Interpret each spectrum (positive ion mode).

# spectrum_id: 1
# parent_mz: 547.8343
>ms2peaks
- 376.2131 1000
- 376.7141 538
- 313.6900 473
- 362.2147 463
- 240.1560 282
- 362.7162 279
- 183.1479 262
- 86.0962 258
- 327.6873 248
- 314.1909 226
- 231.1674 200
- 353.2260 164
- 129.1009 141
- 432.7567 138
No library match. Formula: undetermined. Small ions: 86.0962 C5H12N+. Possible markers: 86.0962 (leucine or isoleucine immonium). tR 244 s.

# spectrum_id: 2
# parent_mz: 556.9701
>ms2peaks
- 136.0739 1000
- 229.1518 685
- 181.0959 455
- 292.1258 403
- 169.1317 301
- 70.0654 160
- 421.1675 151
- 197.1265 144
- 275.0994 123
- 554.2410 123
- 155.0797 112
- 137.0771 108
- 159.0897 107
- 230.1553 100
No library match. Formula: undetermined. Small ions: 70.0654 C4H8N+. Possible markers: 70.0654 (proline immonium). tR 245 s.

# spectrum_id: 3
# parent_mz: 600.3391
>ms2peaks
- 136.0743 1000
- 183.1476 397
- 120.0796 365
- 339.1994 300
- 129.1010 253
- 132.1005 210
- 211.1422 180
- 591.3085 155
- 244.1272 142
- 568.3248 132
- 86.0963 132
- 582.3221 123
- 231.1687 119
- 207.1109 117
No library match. Formula: undetermined. Small ions: 86.0963 C5H12N+. tR 246 s.

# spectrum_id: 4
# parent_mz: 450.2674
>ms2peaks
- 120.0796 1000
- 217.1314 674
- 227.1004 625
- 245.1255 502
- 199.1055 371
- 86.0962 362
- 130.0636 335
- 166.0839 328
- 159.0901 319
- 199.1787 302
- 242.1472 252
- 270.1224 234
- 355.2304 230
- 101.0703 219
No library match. Formula: undetermined. Small ions: 101.0703 C4H9N2O+, 86.0962 C5H12N+. Possible markers: 86.0962 (leucine or isoleucine immonium). tR 247 s.

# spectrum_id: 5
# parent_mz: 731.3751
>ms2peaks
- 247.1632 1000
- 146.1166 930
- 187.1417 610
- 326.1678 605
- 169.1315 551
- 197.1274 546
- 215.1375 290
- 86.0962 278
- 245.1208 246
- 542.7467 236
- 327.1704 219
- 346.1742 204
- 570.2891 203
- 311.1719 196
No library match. Formula: undetermined. Small ions: 86.0962 C5H12N+. Possible markers: 86.0962 (leucine or isoleucine immonium). tR 248 s.

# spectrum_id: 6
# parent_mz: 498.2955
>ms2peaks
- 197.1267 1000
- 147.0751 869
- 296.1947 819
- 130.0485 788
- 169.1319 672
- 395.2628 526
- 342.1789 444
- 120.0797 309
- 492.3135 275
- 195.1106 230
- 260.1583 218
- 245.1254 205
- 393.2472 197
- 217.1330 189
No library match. Formula: undetermined. tR 249 s.

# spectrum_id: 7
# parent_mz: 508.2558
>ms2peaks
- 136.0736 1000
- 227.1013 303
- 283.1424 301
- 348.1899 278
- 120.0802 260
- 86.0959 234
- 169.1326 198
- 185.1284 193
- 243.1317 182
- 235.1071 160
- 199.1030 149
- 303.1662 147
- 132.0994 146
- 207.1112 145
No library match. Formula: undetermined. Small ions: 86.0959 C5H12N+. Possible markers: 86.0959 (leucine or isoleucine immonium). tR 250 s.

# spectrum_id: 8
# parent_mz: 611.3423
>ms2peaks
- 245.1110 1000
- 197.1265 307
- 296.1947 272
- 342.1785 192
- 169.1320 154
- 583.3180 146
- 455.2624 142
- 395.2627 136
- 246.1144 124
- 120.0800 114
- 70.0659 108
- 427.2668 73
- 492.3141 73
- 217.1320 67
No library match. Formula: undetermined. Small ions: 70.0659 C4H8N+. tR 250 s.

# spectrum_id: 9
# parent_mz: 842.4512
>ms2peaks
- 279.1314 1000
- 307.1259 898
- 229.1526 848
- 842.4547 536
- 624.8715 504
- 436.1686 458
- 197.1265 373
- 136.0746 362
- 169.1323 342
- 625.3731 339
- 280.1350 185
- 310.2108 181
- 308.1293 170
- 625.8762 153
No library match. Formula: undetermined. tR 253 s.

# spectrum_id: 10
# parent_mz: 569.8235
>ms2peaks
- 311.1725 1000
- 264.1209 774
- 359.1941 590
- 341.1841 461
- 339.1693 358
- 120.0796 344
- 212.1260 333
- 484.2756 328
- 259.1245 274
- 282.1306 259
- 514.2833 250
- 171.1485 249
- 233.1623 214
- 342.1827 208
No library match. Formula: undetermined. tR 253 s.

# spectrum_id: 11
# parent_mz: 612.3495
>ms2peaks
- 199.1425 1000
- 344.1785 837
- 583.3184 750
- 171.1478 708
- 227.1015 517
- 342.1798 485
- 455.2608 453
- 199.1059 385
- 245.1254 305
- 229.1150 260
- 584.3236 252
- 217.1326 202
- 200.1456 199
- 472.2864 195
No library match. Formula: undetermined. tR 254 s.

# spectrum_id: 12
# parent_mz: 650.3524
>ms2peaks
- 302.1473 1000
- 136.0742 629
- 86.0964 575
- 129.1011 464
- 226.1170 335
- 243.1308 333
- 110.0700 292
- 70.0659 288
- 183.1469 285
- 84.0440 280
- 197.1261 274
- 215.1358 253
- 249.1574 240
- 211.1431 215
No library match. Formula: undetermined. Small ions: 86.0964 C5H12N+, 70.0659 C4H8N+. Possible markers: 86.0964 (leucine or isoleucine immonium), 70.0659 (proline immonium). tR 255 s.

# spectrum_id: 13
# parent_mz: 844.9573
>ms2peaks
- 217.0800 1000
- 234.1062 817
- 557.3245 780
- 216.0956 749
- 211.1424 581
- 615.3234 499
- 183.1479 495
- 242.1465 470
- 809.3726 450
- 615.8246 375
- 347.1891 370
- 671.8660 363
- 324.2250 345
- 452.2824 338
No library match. Formula: undetermined. tR 256 s.

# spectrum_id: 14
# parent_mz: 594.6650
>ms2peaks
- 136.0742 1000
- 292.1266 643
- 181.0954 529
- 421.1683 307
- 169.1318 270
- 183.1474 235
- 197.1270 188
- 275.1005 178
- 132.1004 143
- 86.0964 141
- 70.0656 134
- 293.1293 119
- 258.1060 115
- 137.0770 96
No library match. Formula: undetermined. Small ions: 86.0964 C5H12N+, 70.0656 C4H8N+. tR 256 s.

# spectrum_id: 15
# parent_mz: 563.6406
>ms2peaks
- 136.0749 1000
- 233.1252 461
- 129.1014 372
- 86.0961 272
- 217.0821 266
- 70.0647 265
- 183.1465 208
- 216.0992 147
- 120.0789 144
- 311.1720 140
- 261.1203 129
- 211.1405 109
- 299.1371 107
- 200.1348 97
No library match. Formula: undetermined. Small ions: 86.0961 C5H12N+, 70.0647 C4H8N+. Possible markers: 86.0961 (leucine or isoleucine immonium), 70.0647 (proline immonium). tR 256 s.

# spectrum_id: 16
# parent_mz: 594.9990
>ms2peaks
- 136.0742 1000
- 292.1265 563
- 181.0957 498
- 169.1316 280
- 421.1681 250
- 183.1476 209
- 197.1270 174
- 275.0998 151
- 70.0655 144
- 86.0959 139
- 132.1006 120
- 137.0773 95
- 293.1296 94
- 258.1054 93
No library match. Formula: undetermined. Small ions: 86.0959 C5H12N+, 70.0655 C4H8N+. tR 257 s.

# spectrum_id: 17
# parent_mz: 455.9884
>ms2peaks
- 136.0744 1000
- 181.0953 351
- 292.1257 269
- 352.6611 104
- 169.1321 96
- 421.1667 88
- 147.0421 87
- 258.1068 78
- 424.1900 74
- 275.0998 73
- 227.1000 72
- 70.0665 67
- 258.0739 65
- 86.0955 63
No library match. Formula: undetermined. Small ions: 86.0955 C5H12N+, 70.0665 C4H8N+. tR 258 s.

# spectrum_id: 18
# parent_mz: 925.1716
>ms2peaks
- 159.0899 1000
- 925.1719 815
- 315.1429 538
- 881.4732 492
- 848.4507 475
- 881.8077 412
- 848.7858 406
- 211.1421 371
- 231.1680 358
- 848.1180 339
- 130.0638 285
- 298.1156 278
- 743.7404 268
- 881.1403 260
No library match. Formula: undetermined. tR 258 s.

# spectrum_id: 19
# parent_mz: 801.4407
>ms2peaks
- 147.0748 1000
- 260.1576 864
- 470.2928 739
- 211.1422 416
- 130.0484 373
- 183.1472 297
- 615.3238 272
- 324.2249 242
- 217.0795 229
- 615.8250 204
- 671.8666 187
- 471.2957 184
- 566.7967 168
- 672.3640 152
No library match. Formula: undetermined. Small ions: 147.0748 C5H11N2O3+. tR 259 s.

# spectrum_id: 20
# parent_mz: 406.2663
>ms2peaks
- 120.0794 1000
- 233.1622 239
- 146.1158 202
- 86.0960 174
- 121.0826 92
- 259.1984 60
C22H36N3O4+; most likely C22H35N3O4 as [M+H]+. No structure assigned. This scan alone may not settle the call. Estimated probability 0.89. tR 260 s.
Assigned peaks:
86.0960 = C5H12N+
146.1158 = C7H16NO2+
259.1984 = C13H27N2O3+

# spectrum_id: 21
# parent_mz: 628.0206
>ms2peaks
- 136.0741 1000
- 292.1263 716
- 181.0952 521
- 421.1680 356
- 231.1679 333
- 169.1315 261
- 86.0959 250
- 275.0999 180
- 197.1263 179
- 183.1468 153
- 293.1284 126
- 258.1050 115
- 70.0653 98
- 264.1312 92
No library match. Formula: undetermined. Small ions: 86.0959 C5H12N+, 70.0653 C4H8N+. Possible markers: 86.0959 (leucine or isoleucine immonium). tR 261 s.

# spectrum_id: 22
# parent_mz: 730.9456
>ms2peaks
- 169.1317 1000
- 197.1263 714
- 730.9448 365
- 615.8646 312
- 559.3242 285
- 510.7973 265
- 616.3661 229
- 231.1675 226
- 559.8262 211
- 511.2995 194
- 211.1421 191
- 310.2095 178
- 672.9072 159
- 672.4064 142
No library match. Formula: undetermined. tR 261 s.

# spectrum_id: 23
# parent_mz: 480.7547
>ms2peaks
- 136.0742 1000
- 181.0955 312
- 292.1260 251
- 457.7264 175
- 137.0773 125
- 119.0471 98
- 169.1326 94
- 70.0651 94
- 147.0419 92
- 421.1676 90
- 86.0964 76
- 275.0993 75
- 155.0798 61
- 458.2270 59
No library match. Formula: undetermined. Small ions: 86.0964 C5H12N+, 70.0651 C4H8N+. tR 262 s.

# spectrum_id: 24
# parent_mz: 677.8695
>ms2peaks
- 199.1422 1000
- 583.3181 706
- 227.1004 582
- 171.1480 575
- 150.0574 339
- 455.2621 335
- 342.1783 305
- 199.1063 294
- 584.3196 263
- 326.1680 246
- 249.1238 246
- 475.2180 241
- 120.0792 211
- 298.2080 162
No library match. Formula: undetermined. tR 263 s.

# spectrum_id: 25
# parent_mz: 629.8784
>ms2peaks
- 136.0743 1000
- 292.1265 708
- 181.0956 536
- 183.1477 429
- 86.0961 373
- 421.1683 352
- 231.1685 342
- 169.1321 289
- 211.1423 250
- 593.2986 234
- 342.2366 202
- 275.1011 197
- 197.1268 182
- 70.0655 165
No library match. Formula: undetermined. Small ions: 86.0961 C5H12N+, 70.0655 C4H8N+. Possible markers: 86.0961 (leucine or isoleucine immonium), 70.0655 (proline immonium). tR 263 s.

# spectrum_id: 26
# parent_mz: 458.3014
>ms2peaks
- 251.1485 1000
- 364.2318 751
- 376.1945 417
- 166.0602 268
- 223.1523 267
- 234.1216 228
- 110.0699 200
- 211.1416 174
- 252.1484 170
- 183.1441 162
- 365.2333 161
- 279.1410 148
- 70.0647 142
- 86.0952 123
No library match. Formula: undetermined. Small ions: 86.0952 C5H12N+, 70.0647 C4H8N+. tR 264 s.

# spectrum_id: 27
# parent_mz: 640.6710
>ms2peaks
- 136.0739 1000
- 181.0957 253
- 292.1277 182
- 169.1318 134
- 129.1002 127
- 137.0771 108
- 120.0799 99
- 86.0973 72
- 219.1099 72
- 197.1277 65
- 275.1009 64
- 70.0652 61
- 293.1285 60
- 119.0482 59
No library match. Formula: undetermined. Small ions: 86.0973 C5H12N+, 70.0652 C4H8N+. tR 264 s.

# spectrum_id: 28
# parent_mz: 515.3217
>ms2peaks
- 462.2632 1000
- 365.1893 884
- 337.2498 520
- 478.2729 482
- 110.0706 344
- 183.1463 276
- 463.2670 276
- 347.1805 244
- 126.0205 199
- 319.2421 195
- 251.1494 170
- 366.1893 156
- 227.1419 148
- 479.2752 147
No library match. Formula: undetermined. tR 264 s.

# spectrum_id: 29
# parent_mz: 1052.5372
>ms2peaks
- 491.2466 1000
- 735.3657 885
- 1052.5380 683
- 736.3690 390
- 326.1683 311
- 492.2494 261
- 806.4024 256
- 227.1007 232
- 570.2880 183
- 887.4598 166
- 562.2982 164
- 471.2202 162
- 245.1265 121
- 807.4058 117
Tentatively CC(NC(=O)C(NC(=O)C(N)Cc1ccccc1)C(C)C)C(=O)N1CCCC1C(=O)NC(Cc1ccccc1)C(=O)N1CCCC1C(=O)NC(CCC(=O)O)C(=O)NC(C(=O)NC(Cc1ccccc1)C(=O)O)C(C)C or a related isomer (C55H73N9O12, [M+H]+). Estimated probability 0.67. tR 265 s.
Possible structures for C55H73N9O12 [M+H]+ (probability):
CC(NC(=O)C(NC(=O)C(N)Cc1ccccc1)C(C)C)C(=O)N1CCCC1C(=O)NC(Cc1ccccc1)C(=O)N1CCCC1C(=O)NC(CCC(=O)O)C(=O)NC(C(=O)NC(Cc1ccccc1)C(=O)O)C(C)C, p=0.67
other, p=0.33

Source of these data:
Sample origin: Mus musculus
Mass spectrometer: impact
Method: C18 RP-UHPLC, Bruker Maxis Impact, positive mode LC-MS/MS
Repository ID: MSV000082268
